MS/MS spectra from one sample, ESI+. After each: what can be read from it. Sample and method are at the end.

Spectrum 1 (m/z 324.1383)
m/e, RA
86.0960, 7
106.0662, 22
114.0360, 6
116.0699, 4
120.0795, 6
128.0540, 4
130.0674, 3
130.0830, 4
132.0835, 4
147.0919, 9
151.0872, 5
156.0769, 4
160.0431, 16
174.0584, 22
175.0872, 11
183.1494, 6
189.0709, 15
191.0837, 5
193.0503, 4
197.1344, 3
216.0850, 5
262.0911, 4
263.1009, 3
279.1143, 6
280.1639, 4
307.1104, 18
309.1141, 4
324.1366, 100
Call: [M+H]+ of C15H21N3O3S; best candidate, uncertain: CC1(C)SC(CNC(=O)C(N)c2ccccc2)NC1C(=O)O. Likely class: Carboxylic acids and derivatives. Estimated probability 0.67. Eluted at 122 s.
Ranked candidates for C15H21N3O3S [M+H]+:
- CC1(C)SC(CNC(=O)C(N)c2ccccc2)NC1C(=O)O (0.67)
- not listed (0.33)
Annotated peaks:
- m/z 324.1366 C15H22N3O3S+ precursor
- m/z 307.1104 C15H19N2O3S+ loss of NH3
- m/z 262.0911 C14H16NO2S+ loss of CH6N2O
- m/z 216.0850 C13H14NS+ loss of C2H8N2O3
- m/z 183.1494 C10H19N2O+ loss of C5H3NO2S
- m/z 175.0872 C10H11N2O+ loss of C5H11NO2S
- m/z 174.0584 C7H12NO2S+ loss of C8H10N2O
- m/z 160.0431 C6H10NO2S+ loss of C9H12N2O
- m/z 156.0769 C6H10N3O2+ loss of C9H12OS
- m/z 151.0872 C8H11N2O+ loss of C7H11NO2S
- m/z 147.0919 C9H11N2+ loss of C6H11NO3S
- m/z 128.0540 C6H10NS+ loss of C9H12N2O3
- m/z 106.0662 C7H8N+
- m/z 86.0960 C5H12N+

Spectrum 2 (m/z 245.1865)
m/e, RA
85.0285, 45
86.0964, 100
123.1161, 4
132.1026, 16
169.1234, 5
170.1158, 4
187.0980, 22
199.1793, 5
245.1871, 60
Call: C12H25N2O3+; most likely C12H24N2O3 as [M+H]+. No structure assigned. Likely class: Carboxylic acids and derivatives. A better scan would help confirm this. Estimated probability 0.88. Eluted at 122 s.
Ranked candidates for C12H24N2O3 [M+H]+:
- Leucylleucine, CC(C)CC(N)C(=O)NC(CC(C)C)C(=O)O (0.10)
- H-Leu-Ile-OH, CCC(C)C(NC(=O)C(N)CC(C)C)C(=O)O (0.07)
- H-Ile-Leu-OH, CCC(C)C(N)C(=O)NC(CC(C)C)C(=O)O (0.04)
- not listed (0.79)
Annotated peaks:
- m/z 245.1871 C12H25N2O3+ precursor
- m/z 169.1234 C10H17O2+ loss of C2H8N2O
- m/z 132.1026 C6H14NO2+ loss of C6H11NO
- m/z 86.0964 C5H12N+ loss of C7H13NO3
- m/z 85.0285 C4H5O2+ loss of C8H20N2O

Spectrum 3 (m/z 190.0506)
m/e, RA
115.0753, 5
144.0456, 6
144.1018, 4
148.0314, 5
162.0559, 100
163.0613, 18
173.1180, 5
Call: [M+H]+ of C10H7NO3; best candidate, uncertain: Kynurenic acid, O=C(O)c1cc(=O)c2ccccc2[nH]1. Likely class: Quinolines and derivatives. A better scan would help confirm this. Estimated probability 0.51. Eluted at 122 s.
Ranked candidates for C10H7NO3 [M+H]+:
- Kynurenic acid, O=C(O)c1cc(=O)c2ccccc2[nH]1 (0.51)
- 8-hydroxy-2-quinolinecarboxylic acid, O=C(O)c1ccc2cccc(O)c2n1 (0.05)
- not listed (0.44)
Annotated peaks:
- m/z 162.0559 C9H8NO2+ loss of CO
- m/z 144.0456 C9H6NO+ loss of CH2O2

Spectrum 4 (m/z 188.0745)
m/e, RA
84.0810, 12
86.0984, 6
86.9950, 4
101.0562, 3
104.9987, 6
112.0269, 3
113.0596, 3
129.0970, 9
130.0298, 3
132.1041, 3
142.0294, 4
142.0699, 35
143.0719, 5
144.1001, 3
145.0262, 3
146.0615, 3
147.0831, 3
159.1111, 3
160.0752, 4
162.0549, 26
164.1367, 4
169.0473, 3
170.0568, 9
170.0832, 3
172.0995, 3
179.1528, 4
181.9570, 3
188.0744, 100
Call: Ion formula probably C8H14NO2S+. A better scan would help confirm this. Eluted at 123 s.

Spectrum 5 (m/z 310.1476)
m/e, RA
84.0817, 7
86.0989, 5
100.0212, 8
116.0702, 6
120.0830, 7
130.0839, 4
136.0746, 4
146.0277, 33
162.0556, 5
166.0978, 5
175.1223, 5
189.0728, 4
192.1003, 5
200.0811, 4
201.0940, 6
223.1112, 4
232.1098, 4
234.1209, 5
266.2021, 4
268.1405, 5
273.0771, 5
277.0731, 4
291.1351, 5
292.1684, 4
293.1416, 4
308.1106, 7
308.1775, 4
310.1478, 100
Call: Ion formula probably C16H24NO3S+. A better scan would help confirm this. Eluted at 123 s.

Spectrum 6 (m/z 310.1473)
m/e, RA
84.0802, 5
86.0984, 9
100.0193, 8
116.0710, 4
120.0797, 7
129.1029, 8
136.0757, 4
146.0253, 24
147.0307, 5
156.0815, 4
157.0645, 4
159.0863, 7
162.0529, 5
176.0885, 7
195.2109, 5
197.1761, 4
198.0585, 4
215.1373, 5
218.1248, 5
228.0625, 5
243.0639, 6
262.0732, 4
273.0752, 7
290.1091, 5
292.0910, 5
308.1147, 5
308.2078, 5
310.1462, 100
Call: Ion formula probably C16H24NO3S+. A better scan would help confirm this. Eluted at 124 s.

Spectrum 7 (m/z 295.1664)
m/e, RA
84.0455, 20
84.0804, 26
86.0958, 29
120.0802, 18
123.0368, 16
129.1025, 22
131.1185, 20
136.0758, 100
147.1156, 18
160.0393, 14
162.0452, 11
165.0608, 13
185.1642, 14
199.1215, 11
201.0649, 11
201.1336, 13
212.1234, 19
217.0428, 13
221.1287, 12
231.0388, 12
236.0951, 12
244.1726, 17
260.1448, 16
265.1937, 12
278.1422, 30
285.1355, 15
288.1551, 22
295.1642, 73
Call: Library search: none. No confident formula. Fragments with one fitting formula: 131.1185 C6H15N2O+, 84.0804 C5H10N+. Possible markers: 84.0804 (lysine or pipecolate immonium). Eluted at 124 s.

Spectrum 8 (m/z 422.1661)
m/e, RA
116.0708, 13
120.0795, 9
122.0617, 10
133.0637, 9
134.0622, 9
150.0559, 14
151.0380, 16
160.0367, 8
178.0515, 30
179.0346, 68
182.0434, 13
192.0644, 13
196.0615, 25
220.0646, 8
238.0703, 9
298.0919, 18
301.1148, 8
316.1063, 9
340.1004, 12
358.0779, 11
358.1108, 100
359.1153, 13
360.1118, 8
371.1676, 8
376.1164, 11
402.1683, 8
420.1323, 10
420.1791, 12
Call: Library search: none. No confident formula. Fragments with one fitting formula: 116.0708 C5H10NO2+. Eluted at 125 s.

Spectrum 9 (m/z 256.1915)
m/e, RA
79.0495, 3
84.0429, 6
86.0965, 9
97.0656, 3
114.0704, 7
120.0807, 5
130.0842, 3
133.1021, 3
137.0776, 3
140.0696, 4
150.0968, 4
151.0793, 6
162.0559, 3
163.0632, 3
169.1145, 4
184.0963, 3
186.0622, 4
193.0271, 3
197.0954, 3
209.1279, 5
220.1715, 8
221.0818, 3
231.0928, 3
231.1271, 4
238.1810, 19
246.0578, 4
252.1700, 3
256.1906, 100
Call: Ion formula probably C14H26NO3+. Eluted at 127 s.

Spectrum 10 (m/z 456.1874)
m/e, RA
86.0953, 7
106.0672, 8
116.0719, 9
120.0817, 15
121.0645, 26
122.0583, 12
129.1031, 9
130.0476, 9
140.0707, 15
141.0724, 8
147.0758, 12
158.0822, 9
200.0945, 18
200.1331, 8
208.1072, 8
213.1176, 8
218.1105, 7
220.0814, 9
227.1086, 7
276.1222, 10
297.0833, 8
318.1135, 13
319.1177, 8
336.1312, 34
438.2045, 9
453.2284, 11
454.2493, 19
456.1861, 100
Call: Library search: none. No confident formula. Fragments with one fitting formula: 158.0822 C7H12NO3+, 129.1031 C6H13N2O+, 120.0817 C8H10N+. Possible markers: 120.0817 (phenylalanine immonium). Eluted at 127 s.

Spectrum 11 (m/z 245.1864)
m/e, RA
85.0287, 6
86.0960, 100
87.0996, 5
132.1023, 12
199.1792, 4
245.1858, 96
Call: C12H25N2O3+; most likely C12H24N2O3 as [M+H]+. No structure assigned. Likely class: Carboxylic acids and derivatives. A better scan would help confirm this. Estimated probability 0.88. Eluted at 127 s.
Ranked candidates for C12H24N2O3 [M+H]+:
- Leucylleucine, CC(C)CC(N)C(=O)NC(CC(C)C)C(=O)O (0.10)
- H-Leu-Ile-OH, CCC(C)C(NC(=O)C(N)CC(C)C)C(=O)O (0.07)
- H-Ile-Leu-OH, CCC(C)C(N)C(=O)NC(CC(C)C)C(=O)O (0.04)
- not listed (0.79)
Annotated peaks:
- m/z 245.1858 C12H25N2O3+ precursor
- m/z 132.1023 C6H14NO2+ loss of C6H11NO
- m/z 86.0960 C5H12N+ loss of C7H13NO3
- m/z 85.0287 C4H5O2+ loss of C8H20N2O

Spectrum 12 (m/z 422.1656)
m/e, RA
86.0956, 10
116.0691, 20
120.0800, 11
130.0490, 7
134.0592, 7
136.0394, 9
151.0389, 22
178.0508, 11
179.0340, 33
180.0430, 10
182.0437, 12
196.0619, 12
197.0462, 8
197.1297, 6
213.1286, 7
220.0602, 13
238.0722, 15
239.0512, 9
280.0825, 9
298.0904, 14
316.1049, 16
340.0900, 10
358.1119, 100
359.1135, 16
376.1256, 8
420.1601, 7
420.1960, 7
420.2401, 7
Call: Ion formula probably C17H28NO11+. Eluted at 127 s.

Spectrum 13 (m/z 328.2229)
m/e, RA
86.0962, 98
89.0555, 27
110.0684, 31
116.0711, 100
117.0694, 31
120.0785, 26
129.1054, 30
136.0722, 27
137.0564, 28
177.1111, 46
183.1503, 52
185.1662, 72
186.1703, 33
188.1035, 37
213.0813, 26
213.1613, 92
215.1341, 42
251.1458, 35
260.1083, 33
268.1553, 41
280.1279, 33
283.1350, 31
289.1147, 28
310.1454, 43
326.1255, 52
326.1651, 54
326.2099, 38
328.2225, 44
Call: C16H30N3O4+; most likely C16H29N3O4 as [M+H]+. No structure assigned. Estimated probability 0.79. Eluted at 128 s.
Ranked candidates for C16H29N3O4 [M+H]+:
- Leu-Val-Pro, CC(C)CC(N)C(=O)NC(C(=O)N1CCCC1C(=O)O)C(C)C (0.14)
- Ile-Val-Pro, CCC(C)C(N)C(=O)NC(C(=O)N1CCCC1C(=O)O)C(C)C (0.14)
- Val-Leu-Pro, CC(C)CC(NC(=O)C(N)C(C)C)C(=O)N1CCCC1C(=O)O (0.07)
- Val-Ile-Pro, CCC(C)C(NC(=O)C(N)C(C)C)C(=O)N1CCCC1C(=O)O (0.06)
- not listed (0.59)
Annotated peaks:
- m/z 328.2225 C16H30N3O4+ precursor
- m/z 268.1553 C14H22NO4+ loss of C2H8N2
- m/z 213.1613 C11H21N2O2+ loss of C5H9NO2
- m/z 188.1035 C7H14N3O3+ loss of C9H16O
- m/z 185.1662 C10H21N2O+ loss of C6H9NO3
- m/z 183.1503 C10H19N2O+ loss of C6H11NO3
- m/z 137.0564 C3H9N2O4+ loss of C13H21N
- m/z 136.0722 C3H10N3O3+ loss of C13H20O
- m/z 117.0694 C9H9+
- m/z 116.0711 C5H10NO2+
- m/z 86.0962 C5H12N+

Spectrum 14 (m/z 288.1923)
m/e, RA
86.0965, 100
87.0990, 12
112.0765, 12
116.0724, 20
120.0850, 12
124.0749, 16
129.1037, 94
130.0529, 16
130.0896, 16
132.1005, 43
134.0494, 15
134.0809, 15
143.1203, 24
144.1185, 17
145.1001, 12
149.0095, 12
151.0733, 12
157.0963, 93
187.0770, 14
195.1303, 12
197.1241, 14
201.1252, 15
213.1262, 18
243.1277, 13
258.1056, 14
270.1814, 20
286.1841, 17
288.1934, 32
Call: Ion formula probably C13H26N3O4+. Eluted at 129 s.

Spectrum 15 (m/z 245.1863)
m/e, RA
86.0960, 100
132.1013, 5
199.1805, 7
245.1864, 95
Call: C12H25N2O3+; most likely C12H24N2O3 as [M+H]+. No structure assigned. A better scan would help confirm this. Estimated probability 0.75. Eluted at 129 s.
Annotated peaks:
- m/z 245.1864 C12H25N2O3+ precursor
- m/z 199.1805 C11H23N2O+ loss of CH2O2
- m/z 86.0960 C5H12N+ loss of C7H13NO3

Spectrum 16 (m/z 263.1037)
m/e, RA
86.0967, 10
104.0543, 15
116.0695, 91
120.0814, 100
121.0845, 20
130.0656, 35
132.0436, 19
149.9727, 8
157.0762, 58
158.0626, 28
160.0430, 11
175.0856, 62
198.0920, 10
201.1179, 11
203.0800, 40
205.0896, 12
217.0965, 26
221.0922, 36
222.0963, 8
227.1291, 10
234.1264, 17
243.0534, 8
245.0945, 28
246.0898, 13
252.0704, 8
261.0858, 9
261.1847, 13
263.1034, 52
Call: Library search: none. No confident formula. Precursor loses H2O to 245.0945. Fragments with one fitting formula: 157.0762 C10H9N2+, 130.0656 C9H8N+, 120.0814 C8H10N+. Possible markers: 130.0656 (indole methylene), 120.0814 (phenylalanine immonium). Eluted at 129 s.

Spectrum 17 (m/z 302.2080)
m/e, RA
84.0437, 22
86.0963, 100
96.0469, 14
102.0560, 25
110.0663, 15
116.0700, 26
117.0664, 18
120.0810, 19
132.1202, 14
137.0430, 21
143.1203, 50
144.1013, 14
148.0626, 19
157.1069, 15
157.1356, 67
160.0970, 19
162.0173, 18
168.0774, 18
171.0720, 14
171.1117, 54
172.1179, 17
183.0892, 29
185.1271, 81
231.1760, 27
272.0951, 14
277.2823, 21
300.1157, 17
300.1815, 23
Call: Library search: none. No confident formula. Fragments with one fitting formula: 120.0810 C8H10N+, 117.0664 C4H9N2O2+, 102.0560 C4H8NO2+, 86.0963 C5H12N+. Possible markers: 120.0810 (phenylalanine immonium), 86.0963 (leucine or isoleucine immonium). Eluted at 130 s.

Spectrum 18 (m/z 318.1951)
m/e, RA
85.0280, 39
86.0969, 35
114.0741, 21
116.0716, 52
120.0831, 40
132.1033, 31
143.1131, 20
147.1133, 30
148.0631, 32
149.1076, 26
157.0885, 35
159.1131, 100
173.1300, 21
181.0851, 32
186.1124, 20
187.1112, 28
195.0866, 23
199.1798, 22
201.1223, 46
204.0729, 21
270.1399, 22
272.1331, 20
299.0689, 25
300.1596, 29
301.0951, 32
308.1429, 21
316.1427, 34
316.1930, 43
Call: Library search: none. No confident formula. Fragments with one fitting formula: 149.1076 C9H13N2+, 147.1133 C6H15N2O2+, 116.0716 C5H10NO2+, 86.0969 C5H12N+, 85.0280 C4H5O2+. Possible markers: 86.0969 (leucine or isoleucine immonium). Eluted at 130 s.

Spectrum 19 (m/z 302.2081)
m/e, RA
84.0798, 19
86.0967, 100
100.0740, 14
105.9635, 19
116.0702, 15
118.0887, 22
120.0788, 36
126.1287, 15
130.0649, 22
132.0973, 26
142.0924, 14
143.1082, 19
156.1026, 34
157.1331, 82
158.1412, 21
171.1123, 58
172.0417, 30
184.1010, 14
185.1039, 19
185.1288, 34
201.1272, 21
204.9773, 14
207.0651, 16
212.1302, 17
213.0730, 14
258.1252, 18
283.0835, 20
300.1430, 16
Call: C14H28N3O4+; most likely C14H27N3O4 as [M+H]+. No structure assigned. A better scan would help confirm this. Estimated probability 0.90. Eluted at 131 s.
Ranked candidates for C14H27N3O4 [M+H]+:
- Ala-Leu-Val, CC(C)CC(NC(=O)C(C)N)C(=O)NC(C(=O)O)C(C)C (0.16)
- Ala-Ile-Val, CCC(C)C(NC(=O)C(C)N)C(=O)NC(C(=O)O)C(C)C (0.08)
- Ala-Val-Leu, CC(C)CC(NC(=O)C(NC(=O)C(C)N)C(C)C)C(=O)O (0.03)
- not listed (0.73)
Annotated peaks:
- m/z 201.1272 C12H15N3+•
- m/z 185.1288 C9H17N2O2+ loss of C5H11NO2
- m/z 184.1010 C12H12N2+•
- m/z 171.1123 C8H15N2O2+ loss of C6H13NO2
- m/z 157.1331 C8H17N2O+ loss of C6H11NO3
- m/z 156.1026 C8H14NO2+ loss of C6H14N2O2
- m/z 130.0649 C9H8N+ loss of C5H20N2O4
- m/z 126.1287 C8H16N+ loss of C6H12N2O4
- m/z 116.0702 C5H10NO2+ loss of C9H18N2O2
- m/z 86.0967 C5H12N+

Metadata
Species: Mus musculus
MS platform: maXis
Preparation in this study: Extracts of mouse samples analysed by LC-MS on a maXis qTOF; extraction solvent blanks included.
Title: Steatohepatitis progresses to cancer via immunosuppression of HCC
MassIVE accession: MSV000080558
